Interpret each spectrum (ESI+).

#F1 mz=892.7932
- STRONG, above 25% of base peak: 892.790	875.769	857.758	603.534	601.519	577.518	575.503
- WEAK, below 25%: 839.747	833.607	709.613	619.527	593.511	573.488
Mass differences fit NH3 to 875.769, H2O + NH3 to 857.758. Formula: undetermined. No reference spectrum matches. Retention 9.5 min.

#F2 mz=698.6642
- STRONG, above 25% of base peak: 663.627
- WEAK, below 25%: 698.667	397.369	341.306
Tentative composition C43H88NO5+. Retention 9.6 min.
Peak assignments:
- m/z 698.667 C43H88NO5+ precursor
- m/z 663.627 C43H83O4+ (loss of H2O + NH3)
- m/z 397.369 C25H49O3+
- m/z 341.306 C21H41O3+

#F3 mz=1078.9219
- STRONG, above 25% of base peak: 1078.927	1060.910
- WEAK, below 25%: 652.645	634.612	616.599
Ion C65H124NO10+, likely [M+H]+ of C65H123NO10; structure open. Class: Sphingolipids. (p = 0.97). Retention 10.0 min.
Structure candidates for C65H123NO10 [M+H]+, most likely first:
- CCCCCCC=CCCCCCCCCCC(=O)OC1C(OCC(NC(=O)C(O)CCCCCCCCCCCCCCCCCCCCCC)C(O)C=CCCCCCCCCCCCC)OC(CO)C(O)C1O, p=23%
- CCCCCCCCC=CCCCCCCCC(=O)OC1C(OCC(NC(=O)C(O)CCCCCCCCCCCCCCCCCCCCC)C(O)C=CCCCCCCCCCCCCC)OC(CO)C(O)C1O (in silico), p=3%
- not listed, p=74%
Peak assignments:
- m/z 1078.927 C65H124NO10+ precursor
- m/z 1060.910 C65H122NO9+ (loss of H2O)
- m/z 652.645 C45H82NO+
- m/z 634.612 C41H80NO3+

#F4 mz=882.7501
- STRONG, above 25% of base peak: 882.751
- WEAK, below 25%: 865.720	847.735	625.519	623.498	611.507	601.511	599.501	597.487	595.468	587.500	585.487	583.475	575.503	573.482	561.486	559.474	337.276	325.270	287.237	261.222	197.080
Composition C56H100NO6+; not identified further. Class: Glycerolipids. (p = 0.99). Retention 10.0 min.
Peak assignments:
- m/z 882.751 C56H100NO6+ precursor
- m/z 625.519 C41H69O4+
- m/z 611.507 C40H67O4+
- m/z 601.511 C38H67NO4+•
- m/z 597.487 C39H65O4+
- m/z 585.487 C38H65O4+
- m/z 583.475 C38H63O4+
- m/z 575.503 C37H67O4+
- m/z 561.486 C36H65O4+
- m/z 559.474 C36H63O4+
- m/z 337.276 C21H37O3+
- m/z 287.237 C20H31O+
- m/z 261.222 C18H29O+

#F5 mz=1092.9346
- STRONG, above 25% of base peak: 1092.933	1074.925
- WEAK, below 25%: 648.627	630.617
Ion C66H126NO10+, likely [M+H]+ of C66H125NO10; structure open. Class: Sphingolipids. (p = 0.99). Retention 10.1 min.
Structure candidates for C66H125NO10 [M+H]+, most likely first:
- CCCCCCC=CCCCCCCCCCC(=O)OC1C(OCC(NC(=O)C(O)CCCCCCCCCCCCCCCCCCCCCC)C(O)C=CCCCCCCCCCCCCC)OC(CO)C(O)C1O, p=15%
- not listed, p=85%
Peak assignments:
- m/z 1092.933 C66H126NO10+ precursor
- m/z 1074.925 C66H124NO9+ (loss of H2O)
- m/z 648.627 C42H82NO3+
- m/z 630.617 C42H80NO2+

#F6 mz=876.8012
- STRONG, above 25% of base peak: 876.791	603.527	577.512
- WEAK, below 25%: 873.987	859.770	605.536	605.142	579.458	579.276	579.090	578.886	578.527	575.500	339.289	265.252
Tentative composition C55H106NO6+. The call may need more than this one scan. Retention 10.6 min.

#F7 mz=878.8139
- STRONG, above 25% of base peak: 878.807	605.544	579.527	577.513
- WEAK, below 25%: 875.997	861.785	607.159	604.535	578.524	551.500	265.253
Composition C55H108NO6+; not identified further. This scan alone may not settle the call. Retention 10.8 min.

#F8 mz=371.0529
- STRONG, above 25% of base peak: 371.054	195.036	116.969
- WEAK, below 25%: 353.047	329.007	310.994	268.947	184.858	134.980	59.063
Likely metal adduct ion. (p = 0.78). Retention 11.1 min.

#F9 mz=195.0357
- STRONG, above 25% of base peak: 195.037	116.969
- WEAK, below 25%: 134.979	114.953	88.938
Likely inorganic or metal-containing ion. (p = 0.80). Retention 11.3 min.

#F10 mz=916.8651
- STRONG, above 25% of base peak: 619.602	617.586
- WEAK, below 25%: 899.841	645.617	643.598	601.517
Tentative composition C59H114NO5+. Retention 11.3 min.
Peak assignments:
- m/z 899.841 C59H111O5+ (loss of NH3)
- m/z 645.617 C43H81O3+
- m/z 619.602 C41H79O3+
- m/z 617.586 C41H77O3+

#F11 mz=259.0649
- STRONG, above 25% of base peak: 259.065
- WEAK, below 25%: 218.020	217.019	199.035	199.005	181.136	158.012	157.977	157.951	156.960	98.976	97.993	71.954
Probably not a sample metabolite as such: iron adduct ion, FeC13H17NO+. (p = 0.67). Retention 11.3 min.

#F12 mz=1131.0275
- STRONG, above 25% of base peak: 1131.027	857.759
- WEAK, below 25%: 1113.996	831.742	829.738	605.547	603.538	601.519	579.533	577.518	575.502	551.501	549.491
Ion C71H136NO8+, likely [M+NH4]+ of C71H132O8; structure open. Retention 11.4 min.

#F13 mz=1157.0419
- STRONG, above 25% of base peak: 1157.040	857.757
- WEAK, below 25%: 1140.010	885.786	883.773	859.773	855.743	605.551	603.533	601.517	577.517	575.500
Ion C73H138NO8+, likely [M+NH4]+ of C73H134O8; structure open. Retention 11.4 min.

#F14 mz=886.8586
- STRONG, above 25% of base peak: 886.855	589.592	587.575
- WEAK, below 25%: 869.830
Formula: undetermined. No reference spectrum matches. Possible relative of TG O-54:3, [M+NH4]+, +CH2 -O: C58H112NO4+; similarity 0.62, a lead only. Retention 11.5 min.

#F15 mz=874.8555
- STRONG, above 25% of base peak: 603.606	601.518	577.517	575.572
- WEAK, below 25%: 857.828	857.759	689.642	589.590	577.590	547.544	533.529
Tentative composition C57H112NO4+. This ion alone may not settle the call. Retention 11.6 min.

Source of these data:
Organism or sample type: Mus musculus
Time: 36 weeks of age
Strain: BL6 (C57BL/6J)
Material: sciatic nerve
Method: QTOF positive mode
Treatment: high-fat diet (54% kcal lard)
Genotype: db/+ heterozygote
Title: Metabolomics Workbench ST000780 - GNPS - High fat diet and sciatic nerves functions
